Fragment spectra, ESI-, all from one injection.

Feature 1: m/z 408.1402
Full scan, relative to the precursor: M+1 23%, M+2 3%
163.039 (17), 180.066 (999, C9H10NO3-), 181.069 (14), 227.067 (28)
Best ion formula, uncertain: C18H22N3O8-. Observed at 63 s. Energy setting: 30.

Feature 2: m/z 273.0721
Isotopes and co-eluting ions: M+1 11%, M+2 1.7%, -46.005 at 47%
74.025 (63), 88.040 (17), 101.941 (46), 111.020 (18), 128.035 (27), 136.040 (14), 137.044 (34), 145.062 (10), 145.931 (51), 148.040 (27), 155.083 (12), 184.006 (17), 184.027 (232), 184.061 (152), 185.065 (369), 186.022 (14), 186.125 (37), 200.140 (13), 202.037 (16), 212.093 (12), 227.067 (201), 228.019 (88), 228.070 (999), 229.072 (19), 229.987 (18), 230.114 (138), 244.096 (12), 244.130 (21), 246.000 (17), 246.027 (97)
Best ion formula, uncertain: C10H13N2O7-. Some main peaks are unassigned, so the spectrum may be mixed. Observed at 64 s. Energy setting: 30.

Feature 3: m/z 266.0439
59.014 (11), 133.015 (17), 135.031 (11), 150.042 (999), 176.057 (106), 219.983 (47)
Unassigned. The spectrum may be mixed. Observed at 64 s. Energy setting: 30.

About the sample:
Species: Mus musculus
Mass spectrometer: Thermo Orbitrap Exploris 120
Run details: dose: 12 mg/kg; extract: 80% methanol-water; material: ileal contents; time: 8 weeks; treatment: sodium fluoride (gavage); strain: C57BL/6J
Data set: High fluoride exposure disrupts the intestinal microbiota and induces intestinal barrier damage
